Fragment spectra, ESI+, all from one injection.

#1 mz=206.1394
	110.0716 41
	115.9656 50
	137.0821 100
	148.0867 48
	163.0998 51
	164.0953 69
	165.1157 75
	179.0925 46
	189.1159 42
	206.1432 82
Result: Fragments with one fitting formula: 148.0867 C8H10N3+, 110.0716 C5H8N3+. Commonly read as 110.0716 (histidine immonium), though other structures fit. tR 412 s.

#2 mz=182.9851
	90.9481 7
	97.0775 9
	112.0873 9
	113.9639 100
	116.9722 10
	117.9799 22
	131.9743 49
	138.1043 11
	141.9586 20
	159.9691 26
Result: Reads as inorganic or metal-containing ion. Estimated probability 0.80. tR 404 s.

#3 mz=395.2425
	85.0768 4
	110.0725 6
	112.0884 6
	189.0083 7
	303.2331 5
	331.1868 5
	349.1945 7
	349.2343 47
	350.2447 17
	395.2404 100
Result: Tentative composition C20H36NaO6+. This scan alone may not settle the call. tR 415 s.

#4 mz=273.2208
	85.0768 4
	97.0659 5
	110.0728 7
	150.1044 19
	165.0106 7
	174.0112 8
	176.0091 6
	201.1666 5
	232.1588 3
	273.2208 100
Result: Tentative composition C19H29O+. This scan alone may not settle the call. tR 415 s.

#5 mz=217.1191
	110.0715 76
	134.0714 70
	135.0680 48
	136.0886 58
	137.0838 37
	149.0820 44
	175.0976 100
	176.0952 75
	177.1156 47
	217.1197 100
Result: Tentative composition C10H13N6+. This scan alone may not settle the call. tR 410 s.

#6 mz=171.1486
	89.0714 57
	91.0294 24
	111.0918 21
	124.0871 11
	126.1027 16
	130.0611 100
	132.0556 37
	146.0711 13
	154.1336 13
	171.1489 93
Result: Tentative composition C9H19N2O+. This scan alone may not settle the call. tR 412 s.

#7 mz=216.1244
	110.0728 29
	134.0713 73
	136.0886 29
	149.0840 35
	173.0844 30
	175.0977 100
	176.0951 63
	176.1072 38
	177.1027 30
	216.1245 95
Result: Ion formula C11H14N5+; adduct and structure open. This scan alone may not settle the call. tR 411 s.

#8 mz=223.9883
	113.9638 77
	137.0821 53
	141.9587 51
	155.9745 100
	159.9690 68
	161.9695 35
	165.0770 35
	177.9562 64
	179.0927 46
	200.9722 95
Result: Reads as inorganic or metal-containing ion. Estimated probability 0.80. tR 409 s.

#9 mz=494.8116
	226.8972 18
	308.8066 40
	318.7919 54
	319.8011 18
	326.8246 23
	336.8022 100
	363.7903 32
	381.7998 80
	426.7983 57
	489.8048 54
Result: Reads as inorganic or metal-containing ion. Estimated probability 0.80. tR 406 s.

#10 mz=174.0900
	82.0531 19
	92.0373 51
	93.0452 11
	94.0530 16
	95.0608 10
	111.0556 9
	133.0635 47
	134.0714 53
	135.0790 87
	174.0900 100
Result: Fragments with one fitting formula: 134.0714 C7H8N3+, 95.0608 C5H7N2+. tR 425 s.

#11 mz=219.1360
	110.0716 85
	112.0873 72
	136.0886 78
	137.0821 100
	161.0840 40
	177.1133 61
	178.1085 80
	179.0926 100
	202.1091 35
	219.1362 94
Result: Ion formula C10H15N6+; adduct and structure open. Estimated probability 0.97. tR 424 s.
Fragment ions: 110.0716: C5H8N3+; 112.0873: C5H10N3+; 137.0821: C6H9N4+; 178.1085: C8H12N5+; 202.1091: C10H12N5+; 219.1362: C10H15N6+ (precursor)

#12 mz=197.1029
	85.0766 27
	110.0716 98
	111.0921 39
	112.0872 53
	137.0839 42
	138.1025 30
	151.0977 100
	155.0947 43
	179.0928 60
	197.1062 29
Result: Ion C8H13N4O2+, likely [M+H]+ of C8H12N4O2; structure open. Estimated probability 0.83. tR 406 s.
Possible structures for C8H12N4O2 [M+H]+ (probability): 2-acetamido-3-(1H-imidazol-5-yl)propanamide, CC(=O)NC(Cc1cnc[nH]1)C(N)=O (0.09); N-acetyl-2-amino-3-(1H-imidazol-5-yl)propanamide, CC(=O)NC(=O)C(N)Cc1cnc[nH]1 (0.06); CC(=N)NC(Cc1cnc[nH]1)C(=O)O (in silico) (0.03); other (0.82)
Fragment ions: 85.0766: C4H9N2+; 110.0716: C5H8N3+; 111.0921: C6H11N2+; 112.0872: C5H10N3+; 138.1025: C7H12N3+; 151.0977: C7H11N4+; 179.0928: C8H11N4O+; 197.1062: C8H13N4O2+ (precursor)

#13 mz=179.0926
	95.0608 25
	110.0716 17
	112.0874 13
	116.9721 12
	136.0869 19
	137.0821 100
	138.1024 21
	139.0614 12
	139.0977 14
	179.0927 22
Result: Ion C8H11N4O+, likely [M+H]+ of C8H10N4O; structure open. Estimated probability 0.83. tR 412 s.
Fragment ions: 95.0608: C5H7N2+; 110.0716: C5H8N3+; 112.0874: C5H10N3+; 136.0869: C7H10N3+; 137.0821: C6H9N4+; 139.0614: C5H7N4O+; 179.0927: C8H11N4O+ (precursor)

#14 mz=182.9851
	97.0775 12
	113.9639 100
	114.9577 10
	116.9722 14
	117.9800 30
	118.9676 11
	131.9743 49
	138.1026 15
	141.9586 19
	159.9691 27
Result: Reads as inorganic or metal-containing ion. Estimated probability 0.80. tR 428 s.

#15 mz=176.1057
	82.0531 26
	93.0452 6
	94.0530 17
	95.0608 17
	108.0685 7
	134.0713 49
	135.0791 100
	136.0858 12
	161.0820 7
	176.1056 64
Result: Fragments with one fitting formula: 134.0713 C7H8N3+. tR 408 s.

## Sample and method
Listed for the study as a whole: Homo sapiens, environmental samples
Acquired on: Orbitrap (Q-Exactive)
Preparation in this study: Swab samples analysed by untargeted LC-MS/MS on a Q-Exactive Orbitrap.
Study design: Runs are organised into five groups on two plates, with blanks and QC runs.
Run details: material: swab
